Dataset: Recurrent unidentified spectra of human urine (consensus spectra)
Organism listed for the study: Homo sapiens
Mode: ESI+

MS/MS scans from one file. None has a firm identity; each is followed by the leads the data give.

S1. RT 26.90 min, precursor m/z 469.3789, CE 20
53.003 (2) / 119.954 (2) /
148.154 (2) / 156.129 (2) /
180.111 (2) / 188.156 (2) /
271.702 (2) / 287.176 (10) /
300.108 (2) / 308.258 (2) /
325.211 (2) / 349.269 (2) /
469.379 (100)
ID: Ranked ion formulas (unconfirmed): C30H49N2O2+ (score 0.11, explains 32%). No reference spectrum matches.

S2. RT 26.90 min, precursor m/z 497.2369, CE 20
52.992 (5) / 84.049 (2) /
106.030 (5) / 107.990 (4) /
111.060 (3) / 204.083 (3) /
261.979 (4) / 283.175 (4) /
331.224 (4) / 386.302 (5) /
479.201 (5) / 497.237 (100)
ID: The ion is C20H42KO11+. Another ion of the same compound would help confirm this.

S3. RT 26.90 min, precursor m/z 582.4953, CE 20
57.070 (14) (C4H9+) / 59.049 (11) (C3H7O+) /
71.086 (19) (C5H11+) / 73.065 (6) (C4H9O+) /
85.101 (14) (C6H13+) / 87.044 (8) (C4H7O2+) /
89.060 (99) / 97.102 (9) (C7H13+) /
117.091 (18) (C6H13O2+) / 131.107 (43) (C7H15O2+) /
133.086 (13) / 147.102 (9) (C7H15O3+) /
175.133 (7) (C9H19O3+) / 178.227 (11) /
221.139 (9) / 223.217 (6) /
233.176 (6) (C12H25O4+) / 239.150 (13) (C10H23O6+) /
257.248 (99) (C16H33O2+) / 315.290 (100) (C19H39O3+) /
332.665 (7) / 357.278 (6) /
365.729 (6) / 373.332 (10) /
409.778 (6) / 421.354 (16) (C23H49O6+) /
565.466 (14) / 566.530 (6)
ID: Tentative composition C31H68NO8+. The call may need more than this one scan.

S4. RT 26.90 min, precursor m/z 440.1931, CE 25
72.081 (5) (C4H10N+) / 114.066 (2) /
264.160 (100) (C15H22NO3+)
ID: Tentative composition C21H30NO9+.

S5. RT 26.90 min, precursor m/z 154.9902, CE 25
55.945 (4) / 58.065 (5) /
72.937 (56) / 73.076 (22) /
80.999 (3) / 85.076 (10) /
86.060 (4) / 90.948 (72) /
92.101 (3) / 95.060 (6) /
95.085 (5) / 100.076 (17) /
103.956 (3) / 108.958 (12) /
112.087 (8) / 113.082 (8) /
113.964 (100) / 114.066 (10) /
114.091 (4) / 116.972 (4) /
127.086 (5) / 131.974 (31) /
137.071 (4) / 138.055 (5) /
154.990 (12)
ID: Likely inorganic or metal-containing ion.

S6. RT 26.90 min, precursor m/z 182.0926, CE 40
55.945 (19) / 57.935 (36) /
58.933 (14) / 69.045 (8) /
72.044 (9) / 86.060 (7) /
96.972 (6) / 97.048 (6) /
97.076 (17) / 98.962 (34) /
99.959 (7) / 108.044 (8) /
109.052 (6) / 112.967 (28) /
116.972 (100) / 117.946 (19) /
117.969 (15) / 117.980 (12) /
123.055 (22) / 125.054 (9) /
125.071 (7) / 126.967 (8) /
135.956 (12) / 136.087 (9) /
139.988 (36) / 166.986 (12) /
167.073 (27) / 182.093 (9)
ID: Tentative composition C8H12N3O2+. The call may need more than this one scan. Much of the strong signal is not assigned to this ion.

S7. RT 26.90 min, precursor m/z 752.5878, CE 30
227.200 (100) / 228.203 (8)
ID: Tentative composition C40H82NO11+.

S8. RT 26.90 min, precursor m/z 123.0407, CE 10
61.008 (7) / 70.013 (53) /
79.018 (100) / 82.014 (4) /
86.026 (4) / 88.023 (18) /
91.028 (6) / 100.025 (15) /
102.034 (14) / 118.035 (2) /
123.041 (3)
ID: Likely magnesium adduct ion: MgC4H7N2O+.

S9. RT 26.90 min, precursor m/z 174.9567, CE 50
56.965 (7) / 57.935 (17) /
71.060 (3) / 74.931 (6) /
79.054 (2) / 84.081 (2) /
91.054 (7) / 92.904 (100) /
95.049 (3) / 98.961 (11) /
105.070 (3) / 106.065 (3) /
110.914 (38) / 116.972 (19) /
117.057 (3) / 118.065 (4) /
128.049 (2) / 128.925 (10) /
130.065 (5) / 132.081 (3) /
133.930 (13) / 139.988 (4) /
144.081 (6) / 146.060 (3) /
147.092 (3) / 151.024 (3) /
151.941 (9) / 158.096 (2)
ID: Likely inorganic or metal-containing ion.

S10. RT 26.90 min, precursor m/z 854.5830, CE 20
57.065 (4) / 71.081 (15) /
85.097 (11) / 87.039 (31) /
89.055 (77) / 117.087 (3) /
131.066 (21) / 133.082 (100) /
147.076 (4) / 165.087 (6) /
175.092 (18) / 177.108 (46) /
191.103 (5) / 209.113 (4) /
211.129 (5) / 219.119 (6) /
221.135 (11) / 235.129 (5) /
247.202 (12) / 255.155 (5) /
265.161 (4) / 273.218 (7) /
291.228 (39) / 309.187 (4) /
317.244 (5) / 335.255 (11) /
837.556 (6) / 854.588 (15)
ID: Tentative composition C43H84NO15+. The call may need more than this one scan. Much of the strong signal is not assigned to this ion.

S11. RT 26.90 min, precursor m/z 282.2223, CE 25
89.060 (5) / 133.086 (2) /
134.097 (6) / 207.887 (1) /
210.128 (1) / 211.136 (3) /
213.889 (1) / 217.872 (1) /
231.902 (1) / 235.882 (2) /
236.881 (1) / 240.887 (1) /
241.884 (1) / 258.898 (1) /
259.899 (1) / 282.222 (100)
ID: Low-mass fragments fit 134.097 C9H12N+. Formula: undetermined. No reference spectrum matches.

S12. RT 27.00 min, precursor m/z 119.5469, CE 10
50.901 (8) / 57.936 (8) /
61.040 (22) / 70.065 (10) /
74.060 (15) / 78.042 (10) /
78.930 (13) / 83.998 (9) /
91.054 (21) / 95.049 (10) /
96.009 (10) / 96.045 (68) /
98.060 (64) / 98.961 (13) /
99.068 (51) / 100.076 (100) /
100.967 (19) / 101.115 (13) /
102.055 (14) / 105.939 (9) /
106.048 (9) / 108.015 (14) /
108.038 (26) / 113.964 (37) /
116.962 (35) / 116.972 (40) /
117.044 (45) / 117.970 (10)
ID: Formula: undetermined. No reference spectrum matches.

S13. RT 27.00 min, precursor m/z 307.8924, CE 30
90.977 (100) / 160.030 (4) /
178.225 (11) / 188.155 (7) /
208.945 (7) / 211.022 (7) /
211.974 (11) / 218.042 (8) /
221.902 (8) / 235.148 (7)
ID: Likely inorganic or metal-containing ion.

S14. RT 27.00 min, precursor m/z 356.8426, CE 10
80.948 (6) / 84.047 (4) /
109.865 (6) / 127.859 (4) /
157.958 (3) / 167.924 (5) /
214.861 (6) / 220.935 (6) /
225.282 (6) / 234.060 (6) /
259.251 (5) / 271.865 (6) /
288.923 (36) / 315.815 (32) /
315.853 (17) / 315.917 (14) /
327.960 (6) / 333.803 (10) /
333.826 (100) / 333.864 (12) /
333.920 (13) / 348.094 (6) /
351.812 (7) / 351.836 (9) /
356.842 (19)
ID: Likely inorganic or metal-containing ion.

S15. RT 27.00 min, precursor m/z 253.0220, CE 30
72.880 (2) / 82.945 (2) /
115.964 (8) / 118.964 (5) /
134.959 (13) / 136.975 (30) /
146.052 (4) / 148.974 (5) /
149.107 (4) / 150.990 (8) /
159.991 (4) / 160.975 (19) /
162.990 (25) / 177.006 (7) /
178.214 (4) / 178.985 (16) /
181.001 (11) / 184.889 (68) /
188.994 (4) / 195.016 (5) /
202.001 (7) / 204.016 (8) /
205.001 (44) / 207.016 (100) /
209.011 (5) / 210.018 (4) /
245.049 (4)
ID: Likely inorganic or metal-containing ion. A better scan would help confirm this.
